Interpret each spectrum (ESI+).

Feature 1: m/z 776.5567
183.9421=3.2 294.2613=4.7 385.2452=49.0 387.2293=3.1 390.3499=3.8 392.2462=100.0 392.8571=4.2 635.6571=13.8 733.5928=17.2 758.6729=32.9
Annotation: Ion formula C45H79NO7P+; adduct and structure open. This scan alone may not settle the call. RT 76.4 min.

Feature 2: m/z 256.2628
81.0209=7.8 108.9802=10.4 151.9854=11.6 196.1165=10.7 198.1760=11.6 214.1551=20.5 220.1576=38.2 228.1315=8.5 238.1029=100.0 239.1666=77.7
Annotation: Best ion formula, uncertain: C16H34NO+. Much of the strong signal is not assigned to this ion. RT 76.5 min.

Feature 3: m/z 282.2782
95.0856=38.0(C7H11+ (loss of C11H25NO)) 97.1012=58.2(C7H13+ (loss of C11H23NO)) 111.1169=34.9(C8H15+ (loss of C10H21NO)) 114.0914=40.5(C6H12NO+ (loss of C12H24)) 121.1012=33.0(C9H13+ (loss of C9H23NO)) 135.1168=49.2(C10H15+ (loss of C8H21NO)) 149.1325=36.1(C11H17+ (loss of C7H19NO)) 247.2419=64.1(C18H31+ (loss of H2O + NH3)) 265.2524=48.2(C18H33O+ (loss of NH3)) 282.2791=100.0(C18H36NO+ (precursor))
Annotation: A weak lead: FA 18:1 amide, C18H35NO, [M+H]+. Confidence 0.53. RT 76.5 min.

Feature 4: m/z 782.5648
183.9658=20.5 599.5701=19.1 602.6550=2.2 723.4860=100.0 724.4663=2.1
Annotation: Best ion formula, uncertain: C44H81NO8P+. This scan alone may not settle the call. RT 76.6 min.

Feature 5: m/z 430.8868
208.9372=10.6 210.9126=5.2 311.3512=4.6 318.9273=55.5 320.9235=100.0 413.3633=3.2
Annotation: Likely inorganic or metal-containing ion. This scan alone may not settle the call. Confidence 0.78. RT 76.7 min.

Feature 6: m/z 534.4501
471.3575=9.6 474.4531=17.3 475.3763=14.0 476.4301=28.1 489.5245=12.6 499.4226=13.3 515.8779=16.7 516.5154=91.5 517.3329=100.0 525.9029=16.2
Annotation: Best ion formula, uncertain: C33H60NO4+. Much of the strong signal is not assigned to this ion. RT 76.7 min.

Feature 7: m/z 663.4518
439.2032=14.5(C26H32O4P+) 495.2652=100.0(C30H40O4P+ (loss of C12H24)) 551.3282=66.1(C34H48O4P+ (loss of C8H16)) 607.3905=16.6(C38H56O4P+ (loss of C4H8))
Annotation: [M+H]+ of C42H63O4P, probably Tris(2,4-di-tert-butylphenyl)phosphate, CC(C)(C)c1ccc(OP(=O)(Oc2ccc(C(C)(C)C)cc2C(C)(C)C)Oc2ccc(C(C)(C)C)cc2C(C)(C)C)c(C(C)(C)C)c1. Class: Organic phosphoric acids and derivatives. Confidence 0.80. RT 76.8 min.
Candidates for C42H63O4P [M+H]+, with the chance of each: Tris(2,4-di-tert-butylphenyl)phosphate, CC(C)(C)c1ccc(OP(=O)(Oc2ccc(C(C)(C)C)cc2C(C)(C)C)Oc2ccc(C(C)(C)C)cc2C(C)(C)C)c(C(C)(C)C)c1: 0.80; tris(3,5-ditert-butylphenyl) phosphate, CC(C)(C)c1cc(OP(=O)(Oc2cc(C(C)(C)C)cc(C(C)(C)C)c2)Oc2cc(C(C)(C)C)cc(C(C)(C)C)c2)cc(C(C)(C)C)c1: 0.04; something else: 0.16

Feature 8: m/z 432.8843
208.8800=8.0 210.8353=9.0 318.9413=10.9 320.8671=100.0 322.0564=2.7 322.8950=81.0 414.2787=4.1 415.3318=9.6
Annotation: Likely inorganic or metal-containing ion. This scan alone may not settle the call. Confidence 0.73. RT 76.9 min.

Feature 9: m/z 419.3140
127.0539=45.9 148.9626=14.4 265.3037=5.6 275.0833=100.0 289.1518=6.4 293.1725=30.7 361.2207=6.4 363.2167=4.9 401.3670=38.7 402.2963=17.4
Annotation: Ion formula C26H43O4+; adduct and structure open. This scan alone may not settle the call. Much of the strong signal is not assigned to this ion. RT 77.0 min.

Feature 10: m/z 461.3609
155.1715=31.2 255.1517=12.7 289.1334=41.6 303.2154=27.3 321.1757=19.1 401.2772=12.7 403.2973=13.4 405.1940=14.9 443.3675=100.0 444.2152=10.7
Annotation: Best ion formula, uncertain: C29H49O4+. This scan alone may not settle the call. Much of the strong signal is not assigned to this ion. RT 77.1 min.

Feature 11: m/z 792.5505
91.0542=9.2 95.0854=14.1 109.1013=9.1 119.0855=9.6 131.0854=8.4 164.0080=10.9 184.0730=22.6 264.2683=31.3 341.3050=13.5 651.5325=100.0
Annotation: Ion formula C45H79NO8P+; adduct and structure open. RT 77.2 min.

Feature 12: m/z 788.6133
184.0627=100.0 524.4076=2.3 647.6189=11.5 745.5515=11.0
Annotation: Best ion formula, uncertain: C44H87NO8P+. This scan alone may not settle the call. Much of the strong signal is not assigned to this ion. RT 77.2 min.

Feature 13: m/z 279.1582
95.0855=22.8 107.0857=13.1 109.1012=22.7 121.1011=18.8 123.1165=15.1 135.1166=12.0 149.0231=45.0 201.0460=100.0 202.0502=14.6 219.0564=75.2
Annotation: Ion formula C16H23O4+; adduct and structure open. RT 77.3 min.

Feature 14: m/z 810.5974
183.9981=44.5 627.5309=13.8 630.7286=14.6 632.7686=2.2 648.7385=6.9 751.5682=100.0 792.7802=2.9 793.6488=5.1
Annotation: Best ion formula, uncertain: C46H85NO8P+. RT 77.4 min.

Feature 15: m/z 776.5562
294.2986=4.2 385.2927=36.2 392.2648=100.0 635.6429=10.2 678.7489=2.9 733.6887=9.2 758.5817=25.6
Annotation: Ion formula C45H79NO7P+; adduct and structure open. This scan alone may not settle the call. RT 77.5 min.

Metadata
Organism: Mus musculus
Instrument: LTQ Orbitrap Velos
Extract: MPLEx chloroform/methanol, lipid phase
Method: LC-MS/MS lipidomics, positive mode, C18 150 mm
Time: 2 days
Material: brain cortex
Strain: C57BL/6J
Treatment: West Nile virus E218A mutant
Project: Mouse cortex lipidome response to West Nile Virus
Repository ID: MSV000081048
